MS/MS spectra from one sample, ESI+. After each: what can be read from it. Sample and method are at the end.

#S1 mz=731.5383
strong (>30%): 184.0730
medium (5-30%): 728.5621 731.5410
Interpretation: Best ion formula, uncertain: C40H77NO8P+. What was isolated is the M+1 isotope of that ion. RT = 15.2 min

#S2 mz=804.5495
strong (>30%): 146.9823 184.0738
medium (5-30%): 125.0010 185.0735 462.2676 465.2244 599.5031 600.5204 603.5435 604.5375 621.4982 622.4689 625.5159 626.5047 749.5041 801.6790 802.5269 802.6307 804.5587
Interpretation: Ion formula C46H79NO8P+; adduct and structure open. This scan alone may not settle the call. RT = 13.6 min

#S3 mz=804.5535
strong (>30%): 146.9833 184.0735
medium (5-30%): 443.2467 603.5356 [C39H71O4+] 604.5423 621.4899 625.5209 667.5344 [C43H71O5+] 749.5153 [C43H74O8P+] 802.4573 802.5402 802.6433 802.6861 804.5513 [precursor]
weak (<5%): 341.3020 670.6079 800.5406
Interpretation: C46H79NO8P+; most likely C46H78NO8P as [M+H]+. No structure assigned. This scan alone may not settle the call. RT = 13.7 min

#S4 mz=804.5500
strong (>30%): 146.9829 184.0739 625.5133 804.5484 [precursor]
medium (5-30%): 262.2590 385.2599 465.2428 [C25H38O6P+] 599.4994 603.5348 [C39H71O4+] 621.4912 671.5978 [C44H79O4+] 786.5938 800.5576 800.6688 801.6664
Interpretation: C46H79NO8P+; most likely C46H78NO8P as [M+H]+. No structure assigned. This scan alone may not settle the call. RT = 13.7 min

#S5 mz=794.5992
strong (>30%): 184.0734
medium (5-30%): 124.9990 146.9824 185.0789 195.0043 [C5H8O6P+] 339.2895 [C21H39O3+] 341.3037 [C21H41O3+] 542.4919 [C36H64NO2+] 543.4896 [C33H68O3P+] 603.5323 604.5380 [C35H75NO4P+] 605.5442 606.5481 [C38H72NO4+] 651.5404 [C43H71O4+] 725.5524 [C42H78O7P+] 741.5441 759.5352 782.5666 786.6133 790.5233 792.4764 794.6023 [precursor]
Interpretation: Tentatively the lipid PC O-38:5 (C46H84NO7P, [M+H]+). RT = 13.8 min

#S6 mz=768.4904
strong (>30%): 184.0728 768.4907 [precursor]
medium (5-30%): 120.9668 164.0060 167.9804 182.9796 185.0757 185.9888 226.0213 482.2644 [C20H46KNO7P+] 577.5173 [C37H69O4+] 625.5185 626.5159 725.4518 [C38H71KO8P+] 725.5583 764.5336 765.5215 766.5367
weak (<5%): 146.9824 226.9534 349.2098 602.5222
Interpretation: Tentatively the lipid PC 32:2 (C40H76NO8P, [M+K]+). Another ion of the same compound would help confirm this. RT = 14.1 min

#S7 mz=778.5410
strong (>30%): 146.9817 184.0733
medium (5-30%): 121.1010 [C9H13+] 125.0021 185.0774 200.9585 339.2872 [C21H39O3+] 341.3003 342.3067 385.2733 390.2747 [C20H41NO4P+] 577.5208 [C37H69O4+] 591.5291 599.4939 778.5295
weak (<5%): 386.2773 592.5249 596.4675 601.5681 605.5481 752.5013 776.5710
Interpretation: Probably PC 36:6, C44H76NO8P, as [M+H]+. This scan alone may not settle the call. RT = 13.6 min

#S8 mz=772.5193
strong (>30%): 184.0725 772.5190 [precursor]
medium (5-30%): 95.0845 120.9655 133.0999 164.0086 [C2H8NNaO4P+] 167.9798 185.0758 185.9881 203.1795 [C15H23+] 226.9545 362.9283 421.2015 425.2418 463.2159 631.4984 632.5118 756.5609 768.4843 769.4898 770.4970 770.5770
Interpretation: Best ion formula, uncertain: C43H76NNaO7P+. Another ion of the same compound would help confirm this. RT = 14.1 min

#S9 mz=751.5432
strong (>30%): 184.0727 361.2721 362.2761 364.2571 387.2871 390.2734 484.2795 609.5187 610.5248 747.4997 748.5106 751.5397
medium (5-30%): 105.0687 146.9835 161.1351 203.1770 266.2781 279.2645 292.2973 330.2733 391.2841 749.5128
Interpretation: Ion formula C43H77NO7P+; adduct and structure open. Likely class: Glycerophospholipids. What was isolated is the M+1 isotope of that ion. RT = 14.1 min

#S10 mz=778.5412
strong (>30%): 184.0731
medium (5-30%): 124.9985 146.9810 185.0750 339.2860 385.2701 [C18H42O6P+] 641.5161 776.5568 778.5303 [precursor]
weak (<5%): 340.2940 341.3009 577.5102 591.5266 599.5074 642.5061 774.6316 775.5468
Interpretation: Probably PC 36:6, C44H76NO8P, as [M+H]+. This scan alone may not settle the call. RT = 13.6 min

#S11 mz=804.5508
strong (>30%): 146.9818 184.0737 804.5475 [precursor]
medium (5-30%): 109.1028 [C8H13+] 151.1441 263.2318 599.5095 [C39H67O4+] 600.4865 600.5163 603.5401 [C39H71O4+] 621.4884 622.4875 623.4900 625.5135 725.5627 749.5104 [C43H74O8P+] 801.5356 802.5377 802.6702
Interpretation: C46H79NO8P+; most likely C46H78NO8P as [M+H]+. No structure assigned. This scan alone may not settle the call. RT = 13.7 min

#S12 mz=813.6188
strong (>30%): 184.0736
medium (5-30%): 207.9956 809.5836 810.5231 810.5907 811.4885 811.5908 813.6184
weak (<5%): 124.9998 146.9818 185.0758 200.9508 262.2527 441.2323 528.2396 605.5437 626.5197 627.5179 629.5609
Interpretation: Probably PC 38:3, C46H86NO8P, as [M+H]+. What was isolated is the M+1 isotope of that ion. RT = 13.6 min

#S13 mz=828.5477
strong (>30%): 184.0720 828.5438 [precursor]
medium (5-30%): 131.0846 146.9804 185.0758 441.2346 513.2264 623.5057 645.4761 646.4814 647.4814 756.5620 [C44H80NNaO5P+] 757.5359 760.4750 761.4803 762.4819 769.4788 [C43H71NaO8P+] 770.4974 808.5667 825.6481 826.6644
Interpretation: Best ion formula, uncertain: C46H80NNaO8P+. Likely class: Glycerophospholipids. RT = 14.1 min

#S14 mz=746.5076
strong (>30%): 746.5064 [precursor]
medium (5-30%): 120.9663 135.1191 164.0088 [C2H8NNaO4P+] 184.0727 279.2653 [C17H36NaO+] 361.2746 390.2765 463.2216 [C23H37NaO6P+] 601.5168 602.5173 603.5247 605.4882 [C39H66NaO3+] 703.4655 [C39H69NaO7P+]
weak (<5%): 145.9999 [C4H5NO3P+] 203.1786 387.2854 [C23H40NaO3+] 417.2311 606.4822 609.5195 704.4747 742.5396
Interpretation: Best ion formula, uncertain: C41H74NNaO7P+. Likely class: Glycerophospholipids. This scan alone may not settle the call. RT = 14.1 min

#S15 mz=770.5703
strong (>30%): 184.0735
medium (5-30%): 125.0014 146.9832 164.0081 185.0776 626.5209 725.5487 [C42H78O7P+] 766.5745 768.5703 770.5770
weak (<5%): 109.0979 283.2661 625.4937 631.4958 726.5768 734.5533 767.5511
Interpretation: C43H81NO8P+; most likely C43H80NO8P as [M+H]+. No structure assigned. Likely class: Glycerophospholipids. RT = 15.5 min

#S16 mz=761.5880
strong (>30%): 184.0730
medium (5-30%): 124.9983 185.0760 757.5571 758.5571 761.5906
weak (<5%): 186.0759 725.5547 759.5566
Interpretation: Tentatively the lipid PC 34:1 (C42H82NO8P, [M+H]+). What was isolated is the M+1 isotope of that ion. RT = 15.3 min

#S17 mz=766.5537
strong (>30%): 184.0729
medium (5-30%): 124.9987 146.9825 185.0765 621.4836 [C34H70O7P+] 626.5187 725.5519 726.5605 730.5388 [C40H77NO8P+] 752.5107 762.5952 766.5563
weak (<5%): 166.0639 313.2700 542.4590 625.5112 666.4824 667.4759 [C38H68O7P+] 734.5685 764.5531
Interpretation: C40H81NO10P+; most likely C40H80NO10P as [M+H]+. No structure assigned. This scan alone may not settle the call. RT = 15.6 min

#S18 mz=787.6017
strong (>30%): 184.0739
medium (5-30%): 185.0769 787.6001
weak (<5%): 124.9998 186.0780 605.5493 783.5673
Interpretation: Ion formula C44H85NO8P+; adduct and structure open. Likely class: Glycerophospholipids. What was isolated is the M+1 isotope of that ion. RT = 15.4 min

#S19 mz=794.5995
strong (>30%): 184.0737 339.2894 [C21H39O3+] 341.3027 [C21H41O3+] 603.5331 [C39H71O4+] 794.6059 [precursor]
medium (5-30%): 146.9833 185.0765 195.0020 342.3097 542.4863 604.5413 [C35H75NO4P+] 605.5502 [C39H73O4+] 606.5493 [C38H72NO4+] 651.5339 725.5555 [C42H78O7P+] 726.5597 [C45H77NO4P+] 741.5388 759.5532 782.5575 786.6026 791.5414 792.5001
Interpretation: Best ion formula, uncertain: C46H85NO7P+. This scan alone may not settle the call. RT = 13.7 min

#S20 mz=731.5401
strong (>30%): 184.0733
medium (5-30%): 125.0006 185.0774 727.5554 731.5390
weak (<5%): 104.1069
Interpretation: C40H77NO8P+; most likely C40H76NO8P as [M+H]+. No structure assigned. Likely class: Glycerophospholipids. What was isolated is the M+1 isotope of that ion. RT = 14.3 min

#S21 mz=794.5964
strong (>30%): 184.0732
medium (5-30%): 146.9807 185.0765 605.5515 725.5494 792.5537 794.5951 [precursor]
weak (<5%): 125.0007 339.2910 542.4883 [C34H65NNaO2+] 543.4948 603.5410 604.5261 606.5522 607.5508 651.5201 656.5759 666.4677 726.5452 786.5894 790.5510 791.5324
Interpretation: Best ion formula, uncertain: C44H86NNaO7P+. Another ion of the same compound would help confirm this. RT = 14.1 min

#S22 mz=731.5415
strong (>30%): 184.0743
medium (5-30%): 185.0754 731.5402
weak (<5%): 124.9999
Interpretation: Probably PC 32:2, C40H76NO8P, as [M+H]+. What was isolated is the M+1 isotope of that ion. RT = 15.3 min

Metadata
Sample origin: Homo sapiens
Instrument: maXis
Study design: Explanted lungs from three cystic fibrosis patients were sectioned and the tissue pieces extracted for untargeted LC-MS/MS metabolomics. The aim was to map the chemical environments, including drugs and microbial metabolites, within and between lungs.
Sample: material: lung tissue; extract: ethyl acetate:methanol:water 2:2:1; clinical group: cystic fibrosis
Project: Cystic Fibrosis Human lung tissue
Accession: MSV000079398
